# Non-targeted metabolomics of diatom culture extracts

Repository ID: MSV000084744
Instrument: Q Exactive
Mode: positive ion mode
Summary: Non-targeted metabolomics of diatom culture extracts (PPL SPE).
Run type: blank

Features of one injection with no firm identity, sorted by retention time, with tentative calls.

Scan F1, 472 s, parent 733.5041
mz:163.1481 ab:14 = C12H19+, mz:173.1326 ab:100 = C13H17+, mz:185.1326 ab:8 = C14H17+, mz:191.1431 ab:23 = C13H19O+, mz:255.2107 ab:10 = C19H27+, mz:273.2214 ab:11 = C19H29O+, mz:327.2318 ab:80 = C22H31O2+, mz:345.2423 ab:11 = C22H33O3+, mz:451.3056 ab:31 = C26H43O6+, mz:733.5018 ab:7 = C46H69O7+ (precursor)
Call: Best ion formula, uncertain: C46H69O7+. (p = 0.50)

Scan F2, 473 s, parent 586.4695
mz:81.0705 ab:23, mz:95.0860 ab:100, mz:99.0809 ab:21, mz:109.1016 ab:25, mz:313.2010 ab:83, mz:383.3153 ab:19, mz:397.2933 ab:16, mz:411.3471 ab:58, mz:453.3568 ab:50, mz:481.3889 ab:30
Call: Formula candidates: C33H64NO7+, score 0.55. If C33H64NO7+: assigned ions: 481.3889 C29H53O5+, 453.3568 C27H49O5+, 411.3471 C25H47O4+, 383.3153 C23H43O4+, 313.2010 C17H29O5+, 109.1016 C8H13+, 99.0809 C6H11O+, 95.0860 C7H11+, 81.0705 C6H9+.

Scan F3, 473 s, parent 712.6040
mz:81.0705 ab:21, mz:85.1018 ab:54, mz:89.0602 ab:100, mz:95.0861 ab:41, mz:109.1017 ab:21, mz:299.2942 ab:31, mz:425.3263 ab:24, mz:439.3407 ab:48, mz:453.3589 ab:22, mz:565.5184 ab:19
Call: Fragments with one fitting formula: 109.1017 C8H13+, 95.0861 C7H11+, 89.0602 C4H9O2+, 85.1018 C6H13+, 81.0705 C6H9+. Often a marker: 89.0602 (polyethylene glycol unit); isomers are possible.

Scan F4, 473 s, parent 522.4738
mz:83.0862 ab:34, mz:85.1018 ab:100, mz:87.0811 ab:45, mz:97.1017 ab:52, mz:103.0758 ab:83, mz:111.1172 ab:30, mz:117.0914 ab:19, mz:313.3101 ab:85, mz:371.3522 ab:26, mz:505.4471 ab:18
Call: Neutral losses: NH3 to 505.4471. Fragments with one fitting formula: 111.1172 C8H15+, 103.0758 C5H11O2+, 97.1017 C7H13+, 87.0811 C5H11O+, 85.1018 C6H13+, 83.0862 C6H11+.

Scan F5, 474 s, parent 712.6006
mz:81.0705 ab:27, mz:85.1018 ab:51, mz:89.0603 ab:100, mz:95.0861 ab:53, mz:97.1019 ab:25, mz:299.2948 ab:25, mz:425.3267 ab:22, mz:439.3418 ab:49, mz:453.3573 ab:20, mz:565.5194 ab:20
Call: Fragments with one fitting formula: 97.1019 C7H13+, 95.0861 C7H11+, 89.0603 C4H9O2+, 85.1018 C6H13+, 81.0705 C6H9+. Often a marker: 89.0603 (polyethylene glycol unit); isomers are possible.

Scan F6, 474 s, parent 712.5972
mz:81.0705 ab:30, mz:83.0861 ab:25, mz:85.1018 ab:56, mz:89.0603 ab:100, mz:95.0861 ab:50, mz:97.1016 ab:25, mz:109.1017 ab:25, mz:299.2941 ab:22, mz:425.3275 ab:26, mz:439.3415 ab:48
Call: Fragments with one fitting formula: 109.1017 C8H13+, 97.1016 C7H13+, 95.0861 C7H11+, 89.0603 C4H9O2+, 85.1018 C6H13+, 83.0861 C6H11+, 81.0705 C6H9+. Often a marker: 89.0603 (polyethylene glycol unit); isomers are possible.

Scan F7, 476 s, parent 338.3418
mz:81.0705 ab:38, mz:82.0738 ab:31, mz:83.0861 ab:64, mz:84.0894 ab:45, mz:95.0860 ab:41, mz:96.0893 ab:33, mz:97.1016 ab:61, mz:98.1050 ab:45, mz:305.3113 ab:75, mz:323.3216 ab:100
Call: The ion is C22H44NO+. May be an in-source fragment. Much of the strong signal is not assigned to this ion.

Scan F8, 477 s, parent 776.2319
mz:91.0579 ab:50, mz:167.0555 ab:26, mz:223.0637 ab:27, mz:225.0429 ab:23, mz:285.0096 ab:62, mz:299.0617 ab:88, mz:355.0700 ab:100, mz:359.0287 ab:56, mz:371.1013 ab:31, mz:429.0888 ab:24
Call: Likely siloxane background ion. (p = 0.95)

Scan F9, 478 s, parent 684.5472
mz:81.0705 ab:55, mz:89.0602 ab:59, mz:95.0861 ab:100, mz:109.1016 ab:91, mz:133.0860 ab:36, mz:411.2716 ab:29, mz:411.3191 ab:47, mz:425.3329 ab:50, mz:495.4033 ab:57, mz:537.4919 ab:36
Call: Fragments with one fitting formula: 109.1016 C8H13+, 95.0861 C7H11+, 89.0602 C4H9O2+, 81.0705 C6H9+. Often a marker: 89.0602 (polyethylene glycol unit); isomers are possible.

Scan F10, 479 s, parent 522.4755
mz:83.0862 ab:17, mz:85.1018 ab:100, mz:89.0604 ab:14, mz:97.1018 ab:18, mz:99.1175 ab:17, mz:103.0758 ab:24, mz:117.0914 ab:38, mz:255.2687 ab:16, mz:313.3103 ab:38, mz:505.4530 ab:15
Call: Fragments with one fitting formula: 99.1175 C7H15+, 97.1018 C7H13+, 89.0604 C4H9O2+, 85.1018 C6H13+, 83.0862 C6H11+.

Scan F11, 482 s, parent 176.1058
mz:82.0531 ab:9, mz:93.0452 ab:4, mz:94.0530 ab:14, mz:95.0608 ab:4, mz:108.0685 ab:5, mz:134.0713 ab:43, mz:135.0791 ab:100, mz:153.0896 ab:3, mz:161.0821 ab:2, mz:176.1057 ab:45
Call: Best ion formula, uncertain: C11H14NO+. This spectrum alone may not be enough to confirm it.

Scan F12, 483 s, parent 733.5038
mz:87.0446 ab:6 = C4H7O2+, mz:173.1326 ab:100 = C13H17+, mz:185.1326 ab:9 = C14H17+, mz:191.1431 ab:29 = C13H19O+, mz:255.2108 ab:10 = C19H27+, mz:265.1952 ab:7 = C20H25+, mz:273.2213 ab:9 = C19H29O+, mz:327.2319 ab:79 = C22H31O2+, mz:345.2425 ab:13 = C22H33O3+, mz:451.3057 ab:29 = C26H43O6+
Call: Best ion formula, uncertain: C46H69O7+. (p = 0.50)

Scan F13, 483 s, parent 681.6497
mz:83.0861 ab:5 = C6H11+, mz:89.0602 ab:7, mz:100.1125 ab:65 = C6H14N+, mz:117.1390 ab:10 = C6H17N2+, mz:133.0860 ab:4, mz:364.3574 ab:24 = C24H46NO+, mz:381.3840 ab:97 = C24H49N2O+, mz:496.2709 ab:4, mz:645.6295 ab:100 = C42H81N2O2+ loss of 2 H2O, mz:663.6400 ab:9 = C42H83N2O3+ loss of H2O
Call: Tentatively CCCCCCC(O)CCCCCCCCCCC(=O)NCCCCCCNC(=O)CCCCCCCCCCC(O)CCCCCC or a related isomer (C42H84N2O4, [M+H]+). Class: Fatty Acyls. (p = 0.58).
Possible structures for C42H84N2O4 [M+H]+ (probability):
CCCCCCC(O)CCCCCCCCCCC(=O)NCCCCCCNC(=O)CCCCCCCCCCC(O)CCCCCC 0.58
something else 0.42

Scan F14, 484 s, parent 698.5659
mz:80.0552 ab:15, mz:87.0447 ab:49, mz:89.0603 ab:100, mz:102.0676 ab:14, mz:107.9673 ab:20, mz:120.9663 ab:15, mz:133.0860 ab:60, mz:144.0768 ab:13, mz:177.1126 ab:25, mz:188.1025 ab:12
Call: Fragments with one fitting formula: 144.0768 C5H10N3O2+, 89.0603 C4H9O2+, 87.0447 C4H7O2+. Often a marker: 89.0603 (polyethylene glycol unit); isomers are possible.

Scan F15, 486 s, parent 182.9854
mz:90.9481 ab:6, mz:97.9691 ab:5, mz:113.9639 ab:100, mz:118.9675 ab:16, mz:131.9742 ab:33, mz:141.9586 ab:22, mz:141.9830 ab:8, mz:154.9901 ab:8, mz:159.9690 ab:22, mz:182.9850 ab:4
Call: Likely inorganic or metal-containing ion. (p = 0.80)

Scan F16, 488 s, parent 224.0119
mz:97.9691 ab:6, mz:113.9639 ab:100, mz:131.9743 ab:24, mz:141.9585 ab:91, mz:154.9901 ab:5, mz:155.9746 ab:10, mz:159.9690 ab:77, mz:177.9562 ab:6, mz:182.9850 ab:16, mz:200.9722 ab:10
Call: Likely inorganic or metal-containing ion. (p = 0.80)

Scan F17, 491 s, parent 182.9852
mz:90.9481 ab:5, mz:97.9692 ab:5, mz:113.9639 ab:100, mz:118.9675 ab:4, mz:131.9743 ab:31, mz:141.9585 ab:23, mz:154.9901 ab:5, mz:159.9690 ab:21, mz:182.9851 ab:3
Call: Likely inorganic or metal-containing ion. (p = 0.80)

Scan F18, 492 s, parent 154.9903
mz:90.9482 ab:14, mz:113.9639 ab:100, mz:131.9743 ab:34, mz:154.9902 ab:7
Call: Likely inorganic or metal-containing ion. (p = 0.80)

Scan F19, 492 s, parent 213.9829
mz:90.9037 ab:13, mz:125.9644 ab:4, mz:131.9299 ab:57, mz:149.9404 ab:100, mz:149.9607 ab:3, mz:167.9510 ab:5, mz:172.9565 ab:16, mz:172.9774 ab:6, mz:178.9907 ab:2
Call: Likely inorganic or metal-containing ion. (p = 0.80)

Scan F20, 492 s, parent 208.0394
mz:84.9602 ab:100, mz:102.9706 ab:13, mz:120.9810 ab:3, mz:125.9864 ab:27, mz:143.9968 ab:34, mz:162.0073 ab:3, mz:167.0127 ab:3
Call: Reads as calcium adduct ion (CaC7H10N3O2+). (p = 0.80)

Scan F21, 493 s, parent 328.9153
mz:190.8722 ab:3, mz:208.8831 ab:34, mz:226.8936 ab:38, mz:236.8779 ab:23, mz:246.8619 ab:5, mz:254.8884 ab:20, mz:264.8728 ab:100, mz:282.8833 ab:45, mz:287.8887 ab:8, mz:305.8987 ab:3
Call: Likely inorganic or metal-containing ion. (p = 0.80)

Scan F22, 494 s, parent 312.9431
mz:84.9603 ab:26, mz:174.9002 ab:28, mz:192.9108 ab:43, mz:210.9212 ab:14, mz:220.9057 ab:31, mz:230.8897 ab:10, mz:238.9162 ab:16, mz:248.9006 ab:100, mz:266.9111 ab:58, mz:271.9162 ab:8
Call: Likely inorganic or metal-containing ion. (p = 0.80)

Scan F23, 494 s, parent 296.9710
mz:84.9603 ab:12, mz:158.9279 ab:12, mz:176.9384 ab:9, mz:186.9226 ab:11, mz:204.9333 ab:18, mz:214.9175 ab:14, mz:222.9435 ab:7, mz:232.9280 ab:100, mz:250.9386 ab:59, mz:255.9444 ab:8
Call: Likely inorganic or metal-containing ion. (p = 0.80)

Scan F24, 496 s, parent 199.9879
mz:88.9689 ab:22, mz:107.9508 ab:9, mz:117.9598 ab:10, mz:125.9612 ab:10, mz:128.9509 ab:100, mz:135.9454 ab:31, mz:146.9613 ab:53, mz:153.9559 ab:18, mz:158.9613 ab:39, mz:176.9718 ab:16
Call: Likely inorganic or metal-containing ion. (p = 0.80)

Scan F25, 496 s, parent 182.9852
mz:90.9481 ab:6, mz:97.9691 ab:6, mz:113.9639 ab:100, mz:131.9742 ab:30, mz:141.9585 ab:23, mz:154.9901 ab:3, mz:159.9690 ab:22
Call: Likely inorganic or metal-containing ion. (p = 0.80)

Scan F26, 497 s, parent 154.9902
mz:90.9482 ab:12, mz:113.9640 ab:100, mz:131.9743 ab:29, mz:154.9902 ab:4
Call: Likely inorganic or metal-containing ion. (p = 0.80)

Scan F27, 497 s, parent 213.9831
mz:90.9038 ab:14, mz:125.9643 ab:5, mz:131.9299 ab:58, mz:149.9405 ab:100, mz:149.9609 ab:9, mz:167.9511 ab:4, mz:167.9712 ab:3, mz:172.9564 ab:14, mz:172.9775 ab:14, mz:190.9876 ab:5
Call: Likely inorganic or metal-containing ion. (p = 0.80)

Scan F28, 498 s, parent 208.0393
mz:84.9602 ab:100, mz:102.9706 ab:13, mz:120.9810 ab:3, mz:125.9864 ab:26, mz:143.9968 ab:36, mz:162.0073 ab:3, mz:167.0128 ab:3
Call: Reads as calcium adduct ion (CaC7H10N3O2+). (p = 0.80)

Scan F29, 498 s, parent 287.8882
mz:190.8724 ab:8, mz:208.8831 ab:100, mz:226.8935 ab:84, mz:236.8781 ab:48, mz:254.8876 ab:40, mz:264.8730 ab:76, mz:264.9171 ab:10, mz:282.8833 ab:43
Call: Likely inorganic or metal-containing ion. (p = 0.80)

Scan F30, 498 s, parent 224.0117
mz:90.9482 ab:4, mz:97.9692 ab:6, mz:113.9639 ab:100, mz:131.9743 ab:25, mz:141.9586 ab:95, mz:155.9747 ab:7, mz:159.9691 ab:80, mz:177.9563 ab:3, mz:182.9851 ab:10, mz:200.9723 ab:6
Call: Likely inorganic or metal-containing ion. (p = 0.80)
